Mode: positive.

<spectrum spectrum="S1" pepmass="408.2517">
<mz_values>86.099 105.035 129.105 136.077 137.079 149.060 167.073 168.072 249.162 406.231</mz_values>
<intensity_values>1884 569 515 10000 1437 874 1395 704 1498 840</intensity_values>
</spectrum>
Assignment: [M+H]+ of C21H33N3O5; a weak lead is Tyr-Leu-Ile, CCC(C)C(NC(=O)C(CC(C)C)NC(=O)C(N)Cc1ccc(O)cc1)C(=O)O or something close to it. Observed at 3.5 min.
Chance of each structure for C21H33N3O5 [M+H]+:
  0.04 Tyr-Leu-Leu, CC(C)CC(NC(=O)C(CC(C)C)NC(=O)C(N)Cc1ccc(O)cc1)C(=O)O
  0.04 Tyr-Leu-Ile, CCC(C)C(NC(=O)C(CC(C)C)NC(=O)C(N)Cc1ccc(O)cc1)C(=O)O
  0.03 Neurotensin 11-13, CCC(C)C(NC(=O)C(N)Cc1ccc(O)cc1)C(=O)NC(CC(C)C)C(=O)O
  0.03 Leu-Tyr-Ile, CCC(C)C(NC(=O)C(Cc1ccc(O)cc1)NC(=O)C(N)CC(C)C)C(=O)O
  0.86 something else
Assigned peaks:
  m/z 249.162 C14H21N2O2+
  m/z 167.073 C9H11O3+
  m/z 136.077 C8H10NO+
  m/z 129.105 C6H13N2O+
  m/z 105.035 C7H5O+
  m/z 86.099 C5H12N+

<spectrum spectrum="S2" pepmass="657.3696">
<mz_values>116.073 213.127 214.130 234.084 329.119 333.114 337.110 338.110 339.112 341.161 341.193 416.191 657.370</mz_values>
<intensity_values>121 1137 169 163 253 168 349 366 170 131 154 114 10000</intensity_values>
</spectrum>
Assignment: [M+Na]+ of C28H58O15, probably HO-PEG14-OH, OCCOCCOCCOCCOCCOCCOCCOCCOCCOCCOCCOCCOCCOCCO. This ion alone may not settle the call. Observed at 3.5 min.

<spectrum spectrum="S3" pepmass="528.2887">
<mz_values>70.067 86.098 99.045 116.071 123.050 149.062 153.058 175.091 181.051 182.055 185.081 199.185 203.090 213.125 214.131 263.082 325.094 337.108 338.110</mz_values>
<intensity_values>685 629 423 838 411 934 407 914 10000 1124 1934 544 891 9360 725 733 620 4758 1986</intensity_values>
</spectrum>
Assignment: Small ions: 116.071 C5H10NO2+, 86.098 C5H12N+, 70.067 C4H8N+. No formula scored well. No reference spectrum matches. Observed at 3.5 min.

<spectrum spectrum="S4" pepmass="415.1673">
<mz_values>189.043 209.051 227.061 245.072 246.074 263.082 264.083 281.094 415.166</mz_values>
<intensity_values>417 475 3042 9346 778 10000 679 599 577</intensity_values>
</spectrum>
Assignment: Best ion formula, uncertain: C30H23O2+. Possibly formed in the source. Some main peaks are unassigned, so the spectrum may be mixed. Observed at 3.5 min.

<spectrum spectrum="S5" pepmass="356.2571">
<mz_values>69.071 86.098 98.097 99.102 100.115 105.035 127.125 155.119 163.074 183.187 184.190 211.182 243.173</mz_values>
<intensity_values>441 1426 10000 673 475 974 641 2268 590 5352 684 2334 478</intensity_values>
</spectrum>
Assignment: Best ion formula, uncertain: C18H34N3O4+. Observed at 3.6 min.
Assigned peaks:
  m/z 243.173 C12H23N2O3+
  m/z 211.182 C12H23N2O+
  m/z 183.187 C11H23N2+
  m/z 163.074 C5H11N2O4+
  m/z 155.119 C8H15N2O+
  m/z 127.125 C7H15N2+
  m/z 105.035 C7H5O+
  m/z 98.097 C6H12N+
  m/z 86.098 C5H12N+
  m/z 69.071 C5H9+

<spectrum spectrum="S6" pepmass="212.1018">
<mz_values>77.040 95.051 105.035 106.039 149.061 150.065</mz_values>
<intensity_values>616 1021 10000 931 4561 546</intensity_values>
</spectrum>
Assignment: [M+H]+ of C11H14O4; best candidate, uncertain: 2-(2-Hydroxyethoxy)ethyl benzoate, O=C(OCCOCCO)c1ccccc1. What was isolated is the M+1 isotope of that ion. Observed at 3.7 min.

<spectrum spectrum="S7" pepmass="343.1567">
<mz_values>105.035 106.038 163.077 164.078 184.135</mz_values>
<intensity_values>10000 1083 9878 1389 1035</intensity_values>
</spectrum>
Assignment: [M+H]+ of C20H22O5; best candidate, uncertain: Di(propylene glycol) dibenzoate, CC(COCC(C)OC(=O)c1ccccc1)OC(=O)c1ccccc1. Class: Benzene and substituted derivatives. Observed at 3.8 min.
Chance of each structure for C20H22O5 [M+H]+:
  0.60 Di(propylene glycol) dibenzoate, CC(COCC(C)OC(=O)c1ccccc1)OC(=O)c1ccccc1
  0.11 2-(2-benzoyloxypropoxy)propyl benzoate, CC(COC(=O)c1ccccc1)OCC(C)OC(=O)c1ccccc1
  0.10 3-(3-benzoyloxypropoxy)propyl benzoate, O=C(OCCCOCCCOC(=O)c1ccccc1)c1ccccc1
  0.09 2-(1-benzoyloxypropan-2-yloxy)propyl benzoate, CC(COC(=O)c1ccccc1)OC(C)COC(=O)c1ccccc1
  0.10 something else
Assigned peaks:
  m/z 163.077 C10H11O2+
  m/z 105.035 C7H5O+

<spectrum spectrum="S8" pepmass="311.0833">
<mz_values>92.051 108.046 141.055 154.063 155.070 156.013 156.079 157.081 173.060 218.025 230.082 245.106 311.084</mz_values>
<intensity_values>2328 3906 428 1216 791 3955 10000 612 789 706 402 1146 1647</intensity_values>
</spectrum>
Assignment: [M+H]+ of C12H14N4O4S, probably Sulfadimethoxine, COc1cc(NS(=O)(=O)c2ccc(N)cc2)nc(OC)n1. Class: Benzene and substituted derivatives. Observed at 3.9 min.
Chance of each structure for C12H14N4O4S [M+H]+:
  0.79 Sulfadimethoxine, COc1cc(NS(=O)(=O)c2ccc(N)cc2)nc(OC)n1
  0.09 sulphamoprine, COc1cc(OC)nc(NS(=O)(=O)c2ccc(N)cc2)n1
  0.05 Sulfadoxine, COc1ncnc(NS(=O)(=O)c2ccc(N)cc2)c1OC
  0.07 something else
Assigned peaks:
  m/z 311.084 C12H15N4O4S+ precursor
  m/z 245.106 C12H13N4O2+
  m/z 218.025 C6H8N3O4S+
  m/z 156.079 C6H10N3O2+
  m/z 156.013 C6H6NO2S+
  m/z 154.063 C6H8N3O2+
  m/z 141.055 C7H9O3+
  m/z 108.046 C6H6NO+
  m/z 92.051 C6H6N+

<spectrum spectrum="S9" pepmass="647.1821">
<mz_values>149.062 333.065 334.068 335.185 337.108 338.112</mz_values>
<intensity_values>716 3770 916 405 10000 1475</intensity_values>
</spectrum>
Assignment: Candidate ion formulas, none certain: C27H35O18+ (95% of fragment height). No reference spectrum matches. Observed at 3.9 min.

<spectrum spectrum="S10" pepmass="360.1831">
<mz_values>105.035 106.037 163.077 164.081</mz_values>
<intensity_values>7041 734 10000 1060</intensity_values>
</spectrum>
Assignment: [M+NH4]+ of C20H22O5; best candidate, uncertain: Di(propylene glycol) dibenzoate, CC(COCC(C)OC(=O)c1ccccc1)OC(=O)c1ccccc1. Class: Benzene and substituted derivatives. Observed at 4.1 min.
Chance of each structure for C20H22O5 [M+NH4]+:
  0.63 Di(propylene glycol) dibenzoate, CC(COCC(C)OC(=O)c1ccccc1)OC(=O)c1ccccc1
  0.14 2-(2-benzoyloxypropoxy)propyl benzoate, CC(COC(=O)c1ccccc1)OCC(C)OC(=O)c1ccccc1
  0.06 2-(1-benzoyloxypropan-2-yloxy)propyl benzoate, CC(COC(=O)c1ccccc1)OC(C)COC(=O)c1ccccc1
  0.04 3-(3-benzoyloxypropoxy)propyl benzoate, O=C(OCCCOCCCOC(=O)c1ccccc1)c1ccccc1
  0.13 something else
Assigned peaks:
  m/z 163.077 C10H11O2+
  m/z 105.035 C7H5O+

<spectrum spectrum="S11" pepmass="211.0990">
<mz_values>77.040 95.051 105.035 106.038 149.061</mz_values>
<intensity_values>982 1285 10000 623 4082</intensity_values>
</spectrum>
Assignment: [M+H]+ of C11H14O4, probably 2-(2-Hydroxyethoxy)ethyl benzoate, O=C(OCCOCCO)c1ccccc1. Class: Benzene and substituted derivatives. Observed at 4.1 min.
Chance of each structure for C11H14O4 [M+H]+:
  0.74 2-(2-Hydroxyethoxy)ethyl benzoate, O=C(OCCOCCO)c1ccccc1
  0.26 something else
Assigned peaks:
  m/z 149.061 C9H9O2+
  m/z 105.035 C7H5O+ benzoyl
  m/z 95.051 C6H7O+
  m/z 77.040 C6H5+ phenyl

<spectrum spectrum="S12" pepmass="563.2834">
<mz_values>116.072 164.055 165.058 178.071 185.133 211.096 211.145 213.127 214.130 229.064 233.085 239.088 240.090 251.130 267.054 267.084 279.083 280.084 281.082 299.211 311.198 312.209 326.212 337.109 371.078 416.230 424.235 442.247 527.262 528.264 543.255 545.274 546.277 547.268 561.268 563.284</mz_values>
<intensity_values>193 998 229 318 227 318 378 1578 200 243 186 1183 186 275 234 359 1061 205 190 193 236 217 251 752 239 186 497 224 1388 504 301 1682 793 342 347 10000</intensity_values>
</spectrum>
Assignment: Precursor loses H2O to 545.274, 2 H2O to 527.262. Small ions: 116.072 C5H10NO2+. Candidate ion formulas, none certain: C25H43N2O12+ (95% of fragment height). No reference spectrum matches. Observed at 4.3 min.

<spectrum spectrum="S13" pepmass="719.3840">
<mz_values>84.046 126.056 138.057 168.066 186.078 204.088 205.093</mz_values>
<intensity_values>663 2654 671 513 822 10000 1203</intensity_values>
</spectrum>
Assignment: Best ion formula, uncertain: C34H59N2O12S+. Observed at 4.3 min.
Assigned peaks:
  m/z 204.088 C8H14NO5+
  m/z 186.078 C8H12NO4+
  m/z 168.066 C8H10NO3+
  m/z 138.057 C7H8NO2+
  m/z 126.056 C6H8NO2+
  m/z 84.046 C4H6NO+

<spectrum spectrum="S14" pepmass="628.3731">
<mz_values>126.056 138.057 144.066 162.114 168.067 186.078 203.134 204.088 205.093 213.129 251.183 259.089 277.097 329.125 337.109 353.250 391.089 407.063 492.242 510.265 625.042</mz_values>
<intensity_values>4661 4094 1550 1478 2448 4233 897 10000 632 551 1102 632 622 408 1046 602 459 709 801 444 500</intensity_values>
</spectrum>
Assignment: Ion C32H54NO11+, likely [M+H]+ of C32H53NO11; structure open. A better scan would help confirm this. Observed at 4.4 min.
Assigned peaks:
  m/z 492.242 C22H38NO11+
  m/z 337.109 C20H17O5+
  m/z 329.125 C15H21O8+
  m/z 251.183 C19H23+
  m/z 213.129 C15H17O+
  m/z 204.088 C8H14NO5+
  m/z 186.078 C8H12NO4+
  m/z 168.067 C8H10NO3+
  m/z 162.114 C7H16NO3+
  m/z 144.066 C6H10NO3+
  m/z 138.057 C7H8NO2+
  m/z 126.056 C6H8NO2+

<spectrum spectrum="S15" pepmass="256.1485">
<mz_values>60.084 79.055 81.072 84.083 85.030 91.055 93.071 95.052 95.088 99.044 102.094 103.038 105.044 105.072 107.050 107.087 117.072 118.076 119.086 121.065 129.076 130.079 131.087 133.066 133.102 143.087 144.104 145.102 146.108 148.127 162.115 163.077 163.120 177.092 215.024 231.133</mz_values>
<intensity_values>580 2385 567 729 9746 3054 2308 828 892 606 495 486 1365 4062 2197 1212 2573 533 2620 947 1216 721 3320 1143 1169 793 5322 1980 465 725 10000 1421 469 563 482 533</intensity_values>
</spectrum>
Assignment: Small ions: 95.088 C7H11+, 93.071 C7H9+, 84.083 C5H10N+, 81.072 C6H9+, 79.055 C6H7+. No formula scored well. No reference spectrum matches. Observed at 4.4 min.

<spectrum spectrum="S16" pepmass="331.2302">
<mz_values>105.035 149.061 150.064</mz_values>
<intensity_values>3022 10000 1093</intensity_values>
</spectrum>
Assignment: Composition C21H31O3+; not identified further. A better scan would help confirm this. Observed at 4.4 min.
Chance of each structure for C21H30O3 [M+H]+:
  0.24 Dehydroepiandrosterone acetate, CC(=O)OC1CCC2(C)C(=CCC3C4CCC(=O)C4(C)CCC32)C1
  0.08 16,17-Epoxypregnenolone, CC(=O)C12OC1CC1C3CC=C4CC(O)CCC4(C)C3CCC12C
  0.06 CC12CCC(O)CC1=CCC1C2CCC2(C)C1CC1CC(=O)OC12
  0.62 something else
Assigned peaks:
  m/z 149.061 C9H9O2+
  m/z 105.035 C7H5O+

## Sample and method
Species: Homo sapiens
Acquired on: maXis
Preparation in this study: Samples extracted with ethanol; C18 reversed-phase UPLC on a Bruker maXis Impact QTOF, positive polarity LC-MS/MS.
This injection: method: C18 RP-UPLC maXis Impact positive mode; clinical group: healthy late preterm infant; material: feces
Accession: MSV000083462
